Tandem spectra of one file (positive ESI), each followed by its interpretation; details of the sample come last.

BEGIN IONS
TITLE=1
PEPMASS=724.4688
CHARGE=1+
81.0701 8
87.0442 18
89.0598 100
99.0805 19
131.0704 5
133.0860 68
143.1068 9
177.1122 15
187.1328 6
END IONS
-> Ion formula probably C32H70NO16+. Retention 350 s.
Annotated peaks: 81.0701 C6H9+; 87.0442 C4H7O2+; 89.0598 C4H9O2+; 99.0805 C6H11O+; 131.0704 C6H11O3+; 133.0860 C6H13O3+; 143.1068 C8H15O2+; 177.1122 C8H17O4+; 187.1328 C10H19O3+
Ranked candidates for C32H66O16 [M+NH4]+: OCCOCCOCCOCCOCCOCCOCCOCCCCOCCOCCOCCOCCOCCOCCOCCO (in silico), p=11%; CCOCCOCCOCCOCCOCCOCCOCCOCCOCCOCCOCCOCCOCCOCCOCCO, p=4%; not listed, p=85%

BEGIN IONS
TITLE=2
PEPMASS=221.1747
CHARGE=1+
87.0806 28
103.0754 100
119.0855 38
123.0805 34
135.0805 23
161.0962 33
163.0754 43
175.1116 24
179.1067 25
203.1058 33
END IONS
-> Likely formula C11H24O4 ([M+H]+, ion C11H25O4+). Retention 351 s.
Annotated peaks: 87.0806 C5H11O+ loss of C6H14O3; 103.0754 C5H11O2+ loss of C6H14O2; 119.0855 C9H11+ loss of C2H14O4; 123.0805 C8H11O+ loss of C3H14O3

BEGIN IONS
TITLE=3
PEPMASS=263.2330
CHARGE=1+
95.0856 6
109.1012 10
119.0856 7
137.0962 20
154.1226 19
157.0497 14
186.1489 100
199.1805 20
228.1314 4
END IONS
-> Candidate ion formulas, none certain: C13H31N2O3+ (59% of fragment height). Retention 356 s.

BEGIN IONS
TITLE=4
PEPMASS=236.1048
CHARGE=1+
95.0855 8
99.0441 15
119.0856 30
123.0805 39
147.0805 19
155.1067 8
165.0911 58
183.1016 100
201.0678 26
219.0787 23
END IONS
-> The ion is C10H19ClNO3+. Retention 357 s.
Annotated peaks: 95.0855 C7H11+ loss of C3H8ClNO3; 99.0441 C5H7O2+ loss of C5H12ClNO; 119.0856 C9H11+ loss of CH8ClNO3; 123.0805 C8H11O+ loss of C2H8ClNO2; 155.1067 C9H15O2+ loss of CH4ClNO; 201.0678 C10H14ClO2+ loss of H2O + NH3; 219.0787 C10H16ClO3+ loss of NH3

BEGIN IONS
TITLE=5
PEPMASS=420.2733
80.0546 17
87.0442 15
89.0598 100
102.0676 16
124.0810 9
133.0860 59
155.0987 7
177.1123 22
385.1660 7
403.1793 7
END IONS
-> Candidate ion formulas, none certain: C24H38NO5+ (61% of fragment height). Fragments with one fitting formula: 133.0860 C6H13O3+, 89.0598 C4H9O2+, 87.0442 C4H7O2+. Possible markers: 133.0860 (polyethylene glycol unit), 89.0598 (polyethylene glycol unit). Retention 360 s.

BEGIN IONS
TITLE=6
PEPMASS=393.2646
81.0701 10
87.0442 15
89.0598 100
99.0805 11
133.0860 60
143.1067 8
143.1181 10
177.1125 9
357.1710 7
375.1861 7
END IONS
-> Ion formula probably C23H37O5+. Retention 360 s.
Annotated peaks: 81.0701 C6H9+; 87.0442 C4H7O2+; 99.0805 C6H11O+; 143.1067 C8H15O2+

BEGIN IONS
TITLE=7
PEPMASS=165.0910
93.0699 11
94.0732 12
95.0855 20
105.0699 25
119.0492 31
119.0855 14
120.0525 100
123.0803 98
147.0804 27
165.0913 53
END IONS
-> The ion is C10H13O2+. Possibly formed in the source. Retention 361 s.
Annotated peaks: 93.0699 C7H9+ loss of C3H4O2; 95.0855 C7H11+ loss of C3H2O2; 105.0699 C8H9+ loss of C2H4O2; 119.0492 C8H7O+ loss of C2H6O; 119.0855 C9H11+ loss of CH2O2; 123.0803 C8H11O+ loss of C2H2O; 147.0804 C10H11O+ loss of H2O; 165.0913 precursor

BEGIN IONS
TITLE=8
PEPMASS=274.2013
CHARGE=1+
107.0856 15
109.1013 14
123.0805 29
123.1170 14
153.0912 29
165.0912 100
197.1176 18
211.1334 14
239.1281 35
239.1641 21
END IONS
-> Likely formula C14H24O4 ([M+NH4]+, ion C14H28NO4+). Retention 362 s.
Annotated peaks: 107.0856 C8H11+ loss of C6H17NO4; 109.1013 C8H13+ loss of C6H15NO4; 123.0805 C8H11O+ loss of C6H17NO3; 123.1170 C9H15+ loss of C5H13NO4; 197.1176 C11H17O3+ loss of C3H11NO; 211.1334 C12H19O3+ loss of C2H9NO; 239.1641 C14H23O3+ loss of H2O + NH3

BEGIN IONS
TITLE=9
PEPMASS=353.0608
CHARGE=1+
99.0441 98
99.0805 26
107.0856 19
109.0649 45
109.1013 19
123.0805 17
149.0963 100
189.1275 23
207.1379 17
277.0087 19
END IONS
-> Candidate ion formulas, none certain: C14H18BrN4O2+ (96% of fragment height); C10H19NaO10P+ (82% of fragment height). Fragments with one fitting formula: 149.0963 C10H13O+, 123.0805 C8H11O+, 109.1013 C8H13+, 109.0649 C7H9O+, 107.0856 C8H11+, 99.0805 C6H11O+, 99.0441 C5H7O2+. Retention 364 s.

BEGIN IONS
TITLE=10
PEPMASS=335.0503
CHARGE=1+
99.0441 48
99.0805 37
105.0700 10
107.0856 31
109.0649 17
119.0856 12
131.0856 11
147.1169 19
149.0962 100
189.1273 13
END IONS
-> Candidate ion formulas, none certain: C17H16ClO3S+ (92% of fragment height). Fragments with one fitting formula: 131.0856 C10H11+, 119.0856 C9H11+, 109.0649 C7H9O+, 107.0856 C8H11+, 105.0700 C8H9+, 99.0805 C6H11O+, 99.0441 C5H7O2+. Retention 365 s.

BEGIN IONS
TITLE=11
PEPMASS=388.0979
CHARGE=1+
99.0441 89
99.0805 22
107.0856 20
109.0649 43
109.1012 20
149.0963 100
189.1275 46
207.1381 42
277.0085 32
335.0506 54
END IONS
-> Fragments with one fitting formula: 149.0963 C10H13O+, 109.1012 C8H13+, 109.0649 C7H9O+, 107.0856 C8H11+, 99.0805 C6H11O+, 99.0441 C5H7O2+. Retention 365 s.

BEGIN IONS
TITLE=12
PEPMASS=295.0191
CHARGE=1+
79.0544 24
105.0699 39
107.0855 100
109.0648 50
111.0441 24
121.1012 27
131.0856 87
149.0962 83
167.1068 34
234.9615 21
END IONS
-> Fragments with one fitting formula: 79.0544 C6H7+. Retention 367 s.

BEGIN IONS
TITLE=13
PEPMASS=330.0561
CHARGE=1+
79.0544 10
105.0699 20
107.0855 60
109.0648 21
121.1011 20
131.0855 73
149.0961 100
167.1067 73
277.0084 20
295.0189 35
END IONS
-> Candidate ion formulas, none certain: C14H17ClNO4S+ (100% of fragment height). Losses from the precursor: H2O + NH3 to 295.0189. Fragments with one fitting formula: 121.1011 C9H13+, 109.0648 C7H9O+, 107.0855 C8H11+, 105.0699 C8H9+, 79.0544 C6H7+. Retention 368 s.

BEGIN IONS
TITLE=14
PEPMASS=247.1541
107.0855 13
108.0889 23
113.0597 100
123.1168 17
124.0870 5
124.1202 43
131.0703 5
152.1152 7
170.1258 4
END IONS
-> Likely formula C12H22O5 ([M+H]+, ion C12H23O5+). Retention 369 s.
Annotated peaks: 107.0855 C8H11+ loss of C4H12O5; 113.0597 C6H9O2+ loss of C6H14O3; 123.1168 C9H15+ loss of C3H8O5; 131.0703 C6H11O3+ loss of C6H12O2

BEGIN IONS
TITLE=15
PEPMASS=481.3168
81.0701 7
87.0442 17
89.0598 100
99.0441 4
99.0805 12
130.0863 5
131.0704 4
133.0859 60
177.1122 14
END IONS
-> Candidate ion formulas, none certain: C27H45O7+ (85% of fragment height). Fragments with one fitting formula: 133.0859 C6H13O3+, 99.0805 C6H11O+, 89.0598 C4H9O2+, 87.0442 C4H7O2+, 81.0701 C6H9+. Possible markers: 133.0859 (polyethylene glycol unit), 89.0598 (polyethylene glycol unit). Retention 373 s.

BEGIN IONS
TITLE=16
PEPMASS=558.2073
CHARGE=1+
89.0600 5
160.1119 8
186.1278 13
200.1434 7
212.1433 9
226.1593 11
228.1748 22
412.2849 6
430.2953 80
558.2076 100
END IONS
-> Fragments with one fitting formula: 160.1119 C11H14N+, 89.0600 C4H9O2+. Retention 373 s.

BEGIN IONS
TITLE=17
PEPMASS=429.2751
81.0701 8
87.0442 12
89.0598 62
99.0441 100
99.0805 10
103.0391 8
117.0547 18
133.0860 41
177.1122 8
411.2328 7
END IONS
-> Fragments with one fitting formula: 133.0860 C6H13O3+, 117.0547 C5H9O3+, 103.0391 C4H7O3+, 99.0805 C6H11O+, 99.0441 C5H7O2+, 89.0598 C4H9O2+, 87.0442 C4H7O2+, 81.0701 C6H9+. Possible markers: 133.0860 (polyethylene glycol unit), 89.0598 (polyethylene glycol unit). Retention 374 s.

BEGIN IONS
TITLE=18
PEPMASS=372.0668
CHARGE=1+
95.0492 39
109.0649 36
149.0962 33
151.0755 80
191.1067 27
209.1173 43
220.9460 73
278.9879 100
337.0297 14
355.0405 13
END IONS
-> Candidate ion formulas, none certain: C15H19NO6PS+ (88% of fragment height); C16H19ClNO5S+ (88% of fragment height). Losses from the precursor: NH3 to 355.0405, H2O + NH3 to 337.0297. Fragments with one fitting formula: 151.0755 C9H11O2+, 149.0962 C10H13O+, 109.0649 C7H9O+, 95.0492 C6H7O+. Retention 379 s.

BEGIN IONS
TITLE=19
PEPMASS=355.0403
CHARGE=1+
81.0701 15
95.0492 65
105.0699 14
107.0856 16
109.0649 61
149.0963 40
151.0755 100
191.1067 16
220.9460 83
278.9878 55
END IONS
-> Candidate ion formulas, none certain: C13H16BrN4O3+ (97% of fragment height); C16H16ClO5S+ (97% of fragment height). Fragments with one fitting formula: 151.0755 C9H11O2+, 149.0963 C10H13O+, 109.0649 C7H9O+, 107.0856 C8H11+, 105.0699 C8H9+, 95.0492 C6H7O+, 81.0701 C6H9+. Retention 380 s.

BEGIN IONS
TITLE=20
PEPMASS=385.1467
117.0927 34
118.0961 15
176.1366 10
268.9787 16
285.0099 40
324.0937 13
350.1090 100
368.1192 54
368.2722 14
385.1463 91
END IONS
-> The ion is C16H26NaO9+. A better scan would help confirm this. Retention 381 s.

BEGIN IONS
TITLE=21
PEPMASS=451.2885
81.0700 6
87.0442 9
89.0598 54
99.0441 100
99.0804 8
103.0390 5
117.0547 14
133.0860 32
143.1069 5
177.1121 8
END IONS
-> Fragments with one fitting formula: 133.0860 C6H13O3+, 117.0547 C5H9O3+, 103.0390 C4H7O3+, 99.0804 C6H11O+, 99.0441 C5H7O2+, 89.0598 C4H9O2+, 87.0442 C4H7O2+, 81.0700 C6H9+. Possible markers: 133.0860 (polyethylene glycol unit), 89.0598 (polyethylene glycol unit). Retention 381 s.

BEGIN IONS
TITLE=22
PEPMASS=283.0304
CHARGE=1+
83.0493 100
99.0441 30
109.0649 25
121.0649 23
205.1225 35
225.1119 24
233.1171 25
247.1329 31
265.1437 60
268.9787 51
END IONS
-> Unassigned. Retention 384 s.

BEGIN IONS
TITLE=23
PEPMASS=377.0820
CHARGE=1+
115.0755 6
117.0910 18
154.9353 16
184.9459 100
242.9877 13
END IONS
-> Fragments with one fitting formula: 117.0910 C6H13O2+, 115.0755 C6H11O2+. Retention 384 s.

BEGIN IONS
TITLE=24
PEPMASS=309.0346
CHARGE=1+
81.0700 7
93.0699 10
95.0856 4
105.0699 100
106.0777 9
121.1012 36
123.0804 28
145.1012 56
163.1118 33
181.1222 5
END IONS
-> Candidate ion formulas, none certain: C15H14ClO3S+ (79% of fragment height). Fragments with one fitting formula: 105.0699 C8H9+, 93.0699 C7H9+, 81.0700 C6H9+. Retention 385 s.

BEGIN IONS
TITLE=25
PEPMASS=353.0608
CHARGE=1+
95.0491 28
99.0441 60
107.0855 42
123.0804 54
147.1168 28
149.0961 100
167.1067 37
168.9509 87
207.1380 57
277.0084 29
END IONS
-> Fragments with one fitting formula: 149.0961 C10H13O+, 147.1168 C11H15+, 123.0804 C8H11O+, 107.0855 C8H11+, 99.0441 C5H7O2+, 95.0491 C6H7O+. Retention 385 s.

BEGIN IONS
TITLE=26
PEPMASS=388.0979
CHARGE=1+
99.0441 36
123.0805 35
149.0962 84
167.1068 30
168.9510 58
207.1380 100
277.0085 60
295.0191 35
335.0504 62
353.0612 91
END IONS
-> Candidate ion formulas, none certain: C10H24NNaO11P+ (94% of fragment height). Losses from the precursor: H2O + NH3 to 353.0612. Fragments with one fitting formula: 167.1068 C10H15O2+, 149.0962 C10H13O+, 123.0805 C8H11O+, 99.0441 C5H7O2+. Retention 386 s.

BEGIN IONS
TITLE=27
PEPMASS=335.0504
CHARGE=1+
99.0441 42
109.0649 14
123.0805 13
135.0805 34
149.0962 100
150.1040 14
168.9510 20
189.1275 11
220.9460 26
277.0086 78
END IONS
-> Candidate ion formulas, none certain: C17H16ClO3S+ (89% of fragment height). Fragments with one fitting formula: 123.0805 C8H11O+, 109.0649 C7H9O+, 99.0441 C5H7O2+. Retention 386 s.

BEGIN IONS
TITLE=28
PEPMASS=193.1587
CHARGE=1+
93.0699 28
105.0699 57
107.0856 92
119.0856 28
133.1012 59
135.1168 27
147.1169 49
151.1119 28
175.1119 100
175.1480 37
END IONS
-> The ion is C13H21O+. Retention 387 s.
Annotated peaks: 93.0699 C7H9+ loss of C6H12O; 105.0699 C8H9+ loss of C5H12O; 107.0856 C8H11+ loss of C5H10O; 119.0856 C9H11+ loss of C4H10O; 133.1012 C10H13+ loss of C3H8O; 135.1168 C10H15+ loss of C3H6O; 147.1169 C11H15+ loss of C2H6O; 151.1119 C10H15O+ loss of C3H6; 175.1480 C13H19+ loss of H2O

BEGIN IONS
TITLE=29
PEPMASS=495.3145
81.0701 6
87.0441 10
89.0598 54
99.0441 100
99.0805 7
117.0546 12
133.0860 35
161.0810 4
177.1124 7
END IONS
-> Ion formula probably C24H47O10+. This spectrum alone may not be enough to confirm it. Retention 390 s.
Annotated peaks: 81.0701 C6H9+; 87.0441 C4H7O2+; 89.0598 C4H9O2+; 99.0441 C5H7O2+; 99.0805 C6H11O+; 117.0546 C5H9O3+; 133.0860 C6H13O3+; 161.0810 C7H13O4+; 177.1124 C8H17O4+

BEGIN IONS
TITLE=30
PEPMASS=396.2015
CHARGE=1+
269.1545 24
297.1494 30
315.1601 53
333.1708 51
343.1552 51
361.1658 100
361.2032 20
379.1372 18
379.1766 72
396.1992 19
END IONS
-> Likely formula C20H26O7 ([M+NH4]+, ion C20H30NO7+). Retention 396 s.

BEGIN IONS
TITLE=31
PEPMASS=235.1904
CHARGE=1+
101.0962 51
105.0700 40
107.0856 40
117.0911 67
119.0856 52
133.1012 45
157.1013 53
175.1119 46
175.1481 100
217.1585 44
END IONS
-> The ion is C12H27O4+. A better scan would help confirm this. Retention 397 s.

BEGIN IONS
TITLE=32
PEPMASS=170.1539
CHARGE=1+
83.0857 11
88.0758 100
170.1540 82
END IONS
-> Likely formula C10H19NO ([M+H]+, ion C10H20NO+). Retention 400 s.
Annotated peaks: 83.0857 C6H11+ loss of C4H9NO; 88.0758 C4H10NO+ loss of C6H10; 170.1540 precursor

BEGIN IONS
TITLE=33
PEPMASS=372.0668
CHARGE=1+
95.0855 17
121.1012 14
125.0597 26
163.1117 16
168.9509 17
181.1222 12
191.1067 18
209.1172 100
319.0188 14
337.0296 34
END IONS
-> Candidate ion formulas, none certain: C16H19ClNO5S+ (93% of fragment height); C15H19NO6PS+ (93% of fragment height). Losses from the precursor: H2O + NH3 to 337.0296. Fragments with one fitting formula: 163.1117 C11H15O+, 125.0597 C7H9O2+, 121.1012 C9H13+, 95.0855 C7H11+. Retention 401 s.

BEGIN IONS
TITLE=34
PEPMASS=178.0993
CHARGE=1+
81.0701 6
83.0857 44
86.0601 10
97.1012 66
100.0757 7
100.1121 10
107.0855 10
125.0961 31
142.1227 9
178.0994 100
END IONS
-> Tentatively 8-chlorooctanamide, NC(=O)CCCCCCCCl (C8H16ClNO, [M+H]+). Likely class: Fatty Acyls. Retention 406 s.
Annotated peaks: 81.0701 C6H9+ loss of C2H8ClNO; 83.0857 C6H11+ loss of C2H6ClNO; 86.0601 C4H8NO+ loss of C4H9Cl; 97.1012 C7H13+ loss of CH4ClNO; 100.0757 C5H10NO+ loss of C3H7Cl; 100.1121 C6H14N+ loss of C2H3ClO; 142.1227 C8H16NO+ loss of HCl; 178.0994 precursor
Ranked candidates for C8H16ClNO [M+H]+: 8-chlorooctanamide, NC(=O)CCCCCCCCl, p=64%; not listed, p=36%

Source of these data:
Source given for the study: environmental samples
Mass spectrometer: Q Exactive
Study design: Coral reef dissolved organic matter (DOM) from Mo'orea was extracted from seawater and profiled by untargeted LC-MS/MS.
Method: Q Exactive LC-MS/MS, PPL extract
Setting: coral reef, Mo'orea
Material: seawater DOM (PPL extract)
Study: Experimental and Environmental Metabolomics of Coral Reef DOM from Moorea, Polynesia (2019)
